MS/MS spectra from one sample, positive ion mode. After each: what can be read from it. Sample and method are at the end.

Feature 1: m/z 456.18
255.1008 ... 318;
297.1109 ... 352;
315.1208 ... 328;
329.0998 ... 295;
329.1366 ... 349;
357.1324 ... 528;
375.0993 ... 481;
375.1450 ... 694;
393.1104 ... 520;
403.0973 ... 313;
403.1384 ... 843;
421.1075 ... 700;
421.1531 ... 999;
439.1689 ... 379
Reads as metal adduct ion. (p = 0.68). RT 232 s.

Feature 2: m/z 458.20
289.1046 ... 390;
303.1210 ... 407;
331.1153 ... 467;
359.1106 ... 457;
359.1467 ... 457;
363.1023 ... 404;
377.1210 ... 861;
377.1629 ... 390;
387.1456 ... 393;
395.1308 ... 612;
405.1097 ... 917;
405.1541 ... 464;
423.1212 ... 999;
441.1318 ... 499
Unassigned. RT 234 s.

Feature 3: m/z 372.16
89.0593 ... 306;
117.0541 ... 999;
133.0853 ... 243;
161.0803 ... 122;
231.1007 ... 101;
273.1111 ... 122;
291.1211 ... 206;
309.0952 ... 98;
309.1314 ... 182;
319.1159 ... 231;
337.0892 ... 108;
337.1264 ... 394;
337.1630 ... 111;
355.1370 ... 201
Small ions: 161.0803 C7H13O4+, 133.0853 C6H13O3+, 117.0541 C5H9O3+, 89.0593 C4H9O2+. RT 235 s.

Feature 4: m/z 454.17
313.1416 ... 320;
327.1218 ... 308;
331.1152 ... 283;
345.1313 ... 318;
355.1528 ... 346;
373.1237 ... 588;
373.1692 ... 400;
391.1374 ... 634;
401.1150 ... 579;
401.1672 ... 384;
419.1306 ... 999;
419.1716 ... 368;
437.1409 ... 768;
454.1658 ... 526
No confident match or formula. RT 236 s.

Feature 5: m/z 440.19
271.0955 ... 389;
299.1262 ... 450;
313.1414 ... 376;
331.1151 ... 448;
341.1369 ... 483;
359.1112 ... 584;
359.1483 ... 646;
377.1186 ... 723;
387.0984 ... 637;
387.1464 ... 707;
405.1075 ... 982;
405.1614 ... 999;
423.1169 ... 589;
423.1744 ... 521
Unassigned. RT 238 s.

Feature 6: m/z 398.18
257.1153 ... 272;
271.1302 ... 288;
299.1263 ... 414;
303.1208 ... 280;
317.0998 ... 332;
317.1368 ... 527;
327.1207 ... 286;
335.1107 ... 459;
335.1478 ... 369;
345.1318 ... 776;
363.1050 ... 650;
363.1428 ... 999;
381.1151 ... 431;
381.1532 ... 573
Not annotated. RT 238 s.

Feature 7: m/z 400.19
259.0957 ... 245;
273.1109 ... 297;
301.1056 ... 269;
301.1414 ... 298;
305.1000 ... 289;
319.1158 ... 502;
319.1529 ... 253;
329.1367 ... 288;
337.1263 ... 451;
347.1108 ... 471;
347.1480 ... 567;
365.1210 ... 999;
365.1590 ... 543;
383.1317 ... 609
Reads as metal adduct ion. (p = 0.67). RT 243 s.

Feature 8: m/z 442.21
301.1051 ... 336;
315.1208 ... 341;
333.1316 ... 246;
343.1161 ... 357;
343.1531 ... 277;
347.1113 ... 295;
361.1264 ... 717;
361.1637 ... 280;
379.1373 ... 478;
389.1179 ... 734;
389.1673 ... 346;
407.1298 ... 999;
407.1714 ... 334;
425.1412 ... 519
Likely calcium adduct ion: CaC17H39N2O6Cl+. (p = 0.62). RT 245 s.

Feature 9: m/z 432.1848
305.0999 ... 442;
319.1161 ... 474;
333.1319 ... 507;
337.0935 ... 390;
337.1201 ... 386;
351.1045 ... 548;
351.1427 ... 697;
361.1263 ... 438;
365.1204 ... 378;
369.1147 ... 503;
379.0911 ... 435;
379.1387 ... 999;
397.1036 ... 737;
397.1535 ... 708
Reads as metal adduct ion. (p = 0.69). RT 247 s.

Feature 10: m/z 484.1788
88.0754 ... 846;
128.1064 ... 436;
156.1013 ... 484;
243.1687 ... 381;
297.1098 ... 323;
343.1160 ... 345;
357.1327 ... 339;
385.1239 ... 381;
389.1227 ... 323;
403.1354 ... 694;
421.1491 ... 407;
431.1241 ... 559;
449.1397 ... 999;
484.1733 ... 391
Small ions: 156.1013 C8H14NO2+, 128.1064 C7H14NO+, 88.0754 C4H10NO+. RT 251 s.

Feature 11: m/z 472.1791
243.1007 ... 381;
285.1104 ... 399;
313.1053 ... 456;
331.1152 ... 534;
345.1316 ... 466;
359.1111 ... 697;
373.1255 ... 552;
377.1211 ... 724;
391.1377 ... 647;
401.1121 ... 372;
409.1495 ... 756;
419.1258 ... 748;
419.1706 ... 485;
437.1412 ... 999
Unassigned. RT 252 s.

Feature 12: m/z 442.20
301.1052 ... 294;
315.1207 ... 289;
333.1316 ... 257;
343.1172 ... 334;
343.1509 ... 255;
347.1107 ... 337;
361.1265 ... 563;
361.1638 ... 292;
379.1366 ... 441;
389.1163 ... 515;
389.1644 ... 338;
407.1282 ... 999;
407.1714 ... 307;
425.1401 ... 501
Reads as metal adduct ion. (p = 0.55). RT 253 s.

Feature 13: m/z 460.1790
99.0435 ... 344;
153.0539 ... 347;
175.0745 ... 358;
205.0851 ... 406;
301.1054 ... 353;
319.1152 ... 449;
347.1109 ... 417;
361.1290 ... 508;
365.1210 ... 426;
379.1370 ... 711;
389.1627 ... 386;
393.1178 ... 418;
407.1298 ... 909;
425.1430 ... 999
Small ions: 153.0539 C8H9O3+, 99.0435 C5H7O2+. RT 254 s.

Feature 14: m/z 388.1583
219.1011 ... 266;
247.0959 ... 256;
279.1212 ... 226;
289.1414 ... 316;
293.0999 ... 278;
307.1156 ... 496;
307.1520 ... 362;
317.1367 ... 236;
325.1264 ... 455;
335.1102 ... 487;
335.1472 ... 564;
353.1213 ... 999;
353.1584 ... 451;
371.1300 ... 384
Unassigned. RT 264 s.

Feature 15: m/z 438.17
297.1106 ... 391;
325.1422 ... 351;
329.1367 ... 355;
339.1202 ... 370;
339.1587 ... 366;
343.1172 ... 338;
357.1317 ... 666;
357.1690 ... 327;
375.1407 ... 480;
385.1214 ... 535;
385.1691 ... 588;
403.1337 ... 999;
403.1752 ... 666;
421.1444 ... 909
No annotation. RT 266 s.

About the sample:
Source given for the study: environmental samples
Instrument: Q Exactive
Method: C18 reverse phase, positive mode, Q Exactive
Setting: Amazon rain-forest soil
Extract: solid phase extraction (PPL), methanol
Material: soil dissolved organic matter
Dataset: Soil DOM
